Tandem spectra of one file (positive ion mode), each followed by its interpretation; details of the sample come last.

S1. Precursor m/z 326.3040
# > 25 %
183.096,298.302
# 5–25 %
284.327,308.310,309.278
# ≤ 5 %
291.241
The ion is C20H40NO2+. A better scan would help confirm this. Much of the strong signal is not assigned to this ion. Elutes at 18.2 min.

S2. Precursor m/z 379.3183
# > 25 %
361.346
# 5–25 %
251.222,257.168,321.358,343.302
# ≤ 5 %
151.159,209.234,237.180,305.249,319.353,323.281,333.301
The ion is C24H43O3+. A better scan would help confirm this. Much of the strong signal is not assigned to this ion. Elutes at 18.3 min.

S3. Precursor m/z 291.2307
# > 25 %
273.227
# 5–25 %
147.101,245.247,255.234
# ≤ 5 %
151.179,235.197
Best ion formula, uncertain: C19H31O2+. Much of the strong signal is not assigned to this ion. Elutes at 18.4 min.

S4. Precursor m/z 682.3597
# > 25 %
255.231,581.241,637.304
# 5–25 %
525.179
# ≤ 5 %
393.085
Mass differences fit C2H7N to 637.304. Ranked ion formulas (unconfirmed): C31H56NO15+ (100% of fragment height). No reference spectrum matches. Elutes at 18.4 min.

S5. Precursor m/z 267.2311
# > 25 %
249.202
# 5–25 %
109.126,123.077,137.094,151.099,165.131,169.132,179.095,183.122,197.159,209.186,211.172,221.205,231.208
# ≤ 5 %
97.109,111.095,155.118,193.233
The ion is C17H31O2+. A better scan would help confirm this. Much of the strong signal is not assigned to this ion. Elutes at 18.5 min.

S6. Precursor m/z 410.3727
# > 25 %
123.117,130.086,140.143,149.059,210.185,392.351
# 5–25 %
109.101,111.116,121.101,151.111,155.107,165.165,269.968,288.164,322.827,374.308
Fragments with one fitting formula: 140.143 C9H18N+, 130.086 C6H12NO2+, 123.117 C9H15+, 121.101 C9H13+, 111.116 C8H15+, 109.101 C8H13+. Formula: undetermined. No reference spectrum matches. Elutes at 18.6 min.

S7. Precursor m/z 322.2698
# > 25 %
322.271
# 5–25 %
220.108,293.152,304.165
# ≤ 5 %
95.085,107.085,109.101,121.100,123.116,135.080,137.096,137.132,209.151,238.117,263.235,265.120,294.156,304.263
Best ion formula, uncertain: C18H37NNaO2+. This ion alone may not settle the call. Elutes at 19.1 min.

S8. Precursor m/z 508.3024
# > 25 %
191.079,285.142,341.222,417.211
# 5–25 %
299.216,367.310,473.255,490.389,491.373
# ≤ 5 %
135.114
The ion is C31H42NO5+. A better scan would help confirm this. Much of the strong signal is not assigned to this ion. Elutes at 19.1 min.

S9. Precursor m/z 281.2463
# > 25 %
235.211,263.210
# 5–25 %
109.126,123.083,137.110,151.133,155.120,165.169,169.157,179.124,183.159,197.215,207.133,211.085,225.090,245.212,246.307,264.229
Best ion formula, uncertain: C18H33O2+. Much of the strong signal is not assigned to this ion. Elutes at 19.5 min.

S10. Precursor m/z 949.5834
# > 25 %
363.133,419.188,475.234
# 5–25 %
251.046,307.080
Best ion formula, uncertain: C56H87O8P2+. A better scan would help confirm this. Elutes at 19.6 min.
Candidates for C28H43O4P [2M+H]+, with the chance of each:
bis(2,4-ditert-butylphenyl) hydrogen phosphate, CC(C)(C)c1ccc(OP(=O)(O)Oc2ccc(C(C)(C)C)cc2C(C)(C)C)c(C(C)(C)C)c1, p=0.29
bis(2,6-ditert-butylphenyl) hydrogen phosphate, CC(C)(C)c1cccc(C(C)(C)C)c1OP(=O)(O)Oc1c(C(C)(C)C)cccc1C(C)(C)C, p=0.03
something else, p=0.68
Annotated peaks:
251.046: C12H12O4P+
419.188: C23H33O3P2+
475.234: C23H41O6P2+

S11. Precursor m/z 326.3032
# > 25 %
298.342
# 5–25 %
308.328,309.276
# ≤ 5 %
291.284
The ion is C20H40NO2+. A better scan would help confirm this. Much of the strong signal is not assigned to this ion. Elutes at 19.7 min.

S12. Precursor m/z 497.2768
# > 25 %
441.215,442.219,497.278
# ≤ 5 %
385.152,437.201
Best ion formula, uncertain: C28H43NaO4P+. This ion alone may not settle the call. Elutes at 19.7 min.

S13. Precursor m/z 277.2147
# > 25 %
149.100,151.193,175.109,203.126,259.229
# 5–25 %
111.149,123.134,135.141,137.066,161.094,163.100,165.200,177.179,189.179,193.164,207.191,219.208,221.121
The ion is C18H29O2+. A better scan would help confirm this. Much of the strong signal is not assigned to this ion. Elutes at 19.8 min.

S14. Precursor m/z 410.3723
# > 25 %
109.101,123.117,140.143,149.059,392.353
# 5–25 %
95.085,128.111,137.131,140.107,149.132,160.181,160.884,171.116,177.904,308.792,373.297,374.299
Fragments with one fitting formula: 171.116 C13H15+, 160.181 C8H22N3+, 149.132 C11H17+, 140.143 C9H18N+, 140.107 C8H14NO+, 123.117 C9H15+, 109.101 C8H13+, 95.085 C7H11+. Formula: undetermined. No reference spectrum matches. Elutes at 19.8 min.

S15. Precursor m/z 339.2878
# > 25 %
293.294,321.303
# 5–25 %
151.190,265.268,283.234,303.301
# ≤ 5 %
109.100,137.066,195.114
The ion is C21H39O3+. A better scan would help confirm this. Much of the strong signal is not assigned to this ion. Elutes at 19.9 min.

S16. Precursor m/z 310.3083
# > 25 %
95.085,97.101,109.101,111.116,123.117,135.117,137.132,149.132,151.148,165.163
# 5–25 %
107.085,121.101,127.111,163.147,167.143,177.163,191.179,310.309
Best ion formula, uncertain: C20H40NO+. Elutes at 19.9 min.
Annotated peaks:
95.085: C7H11+
97.101: C7H13+
107.085: C8H11+
109.101: C8H13+
111.116: C8H15+
121.101: C9H13+
123.117: C9H15+
127.111: C8H15O+
135.117: C10H15+
137.132: C10H17+
149.132: C11H17+
151.148: C11H19+
163.147: C12H19+
165.163: C12H21+
167.143: C11H19O+
310.309: precursor

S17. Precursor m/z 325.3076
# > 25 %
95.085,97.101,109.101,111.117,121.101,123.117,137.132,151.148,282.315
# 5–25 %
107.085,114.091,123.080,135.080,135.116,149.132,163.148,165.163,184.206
Likely formula C21H40O2 ([M+H]+, ion C21H41O2+). Elutes at 20.1 min.
Annotated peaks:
95.085: C7H11+
97.101: C7H13+
107.085: C8H11+
109.101: C8H13+
111.117: C8H15+
121.101: C9H13+
123.080: C8H11O+
123.117: C9H15+
135.116: C10H15+
137.132: C10H17+
149.132: C11H17+
151.148: C11H19+
163.148: C12H19+
165.163: C12H21+

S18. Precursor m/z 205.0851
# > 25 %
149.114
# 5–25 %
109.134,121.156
Best ion formula, uncertain: C12H13O3+. A better scan would help confirm this. Much of the strong signal is not assigned to this ion. Elutes at 20.1 min.

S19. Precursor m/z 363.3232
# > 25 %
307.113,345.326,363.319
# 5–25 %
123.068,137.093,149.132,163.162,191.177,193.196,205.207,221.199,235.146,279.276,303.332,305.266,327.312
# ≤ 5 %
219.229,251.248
Best ion formula, uncertain: C24H43O2+. A better scan would help confirm this. Much of the strong signal is not assigned to this ion. Elutes at 20.5 min.

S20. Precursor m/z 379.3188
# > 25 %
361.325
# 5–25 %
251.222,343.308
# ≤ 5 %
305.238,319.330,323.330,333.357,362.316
The ion is C24H43O3+. A better scan would help confirm this. Much of the strong signal is not assigned to this ion. Elutes at 20.5 min.

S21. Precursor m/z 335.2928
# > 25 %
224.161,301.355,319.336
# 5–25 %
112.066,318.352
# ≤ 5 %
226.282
Best ion formula, uncertain: C22H39O2+. A better scan would help confirm this. Much of the strong signal is not assigned to this ion. Elutes at 20.7 min.

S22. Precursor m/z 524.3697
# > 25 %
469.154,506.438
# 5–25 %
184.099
The ion is C26H55NO7P+. A better scan would help confirm this. Much of the strong signal is not assigned to this ion. Elutes at 20.8 min.

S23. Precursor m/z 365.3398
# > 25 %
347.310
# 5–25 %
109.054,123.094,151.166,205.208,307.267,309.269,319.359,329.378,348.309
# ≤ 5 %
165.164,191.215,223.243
The ion is C24H45O2+. A better scan would help confirm this. Much of the strong signal is not assigned to this ion. Elutes at 20.8 min.

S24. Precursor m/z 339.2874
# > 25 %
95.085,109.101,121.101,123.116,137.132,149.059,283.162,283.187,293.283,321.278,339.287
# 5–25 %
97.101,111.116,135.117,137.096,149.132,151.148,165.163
Likely formula C21H38O3 ([M+H]+, ion C21H39O3+). Elutes at 20.9 min.
Annotated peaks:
95.085: C7H11+
97.101: C7H13+
109.101: C8H13+
111.116: C8H15+
121.101: C9H13+
123.116: C9H15+
135.117: C10H15+
137.096: C9H13O+
137.132: C10H17+
149.132: C11H17+
151.148: C11H19+
165.163: C12H21+
293.283: C20H37O+ (CH2O2 lost)
321.278: C21H37O2+ (H2O lost)
339.287: precursor

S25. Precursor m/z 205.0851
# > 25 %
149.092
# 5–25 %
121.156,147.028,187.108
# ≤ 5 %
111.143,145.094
Best ion formula, uncertain: C12H13O3+. A better scan would help confirm this. Much of the strong signal is not assigned to this ion. Elutes at 21.1 min.

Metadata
Sample origin: Homo sapiens
MS platform: LTQ Orbitrap Velos
Study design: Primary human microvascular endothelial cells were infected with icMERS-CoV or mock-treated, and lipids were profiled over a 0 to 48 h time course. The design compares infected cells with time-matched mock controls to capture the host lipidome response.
Sample metadata: extract: MPLEx chloroform phase (lipids); method: lipidomics, positive mode, HSS T3 column, LTQ Orbitrap Velos; material: primary human microvascular endothelial cells; time: 12 h; treatment: mock infection
Dataset: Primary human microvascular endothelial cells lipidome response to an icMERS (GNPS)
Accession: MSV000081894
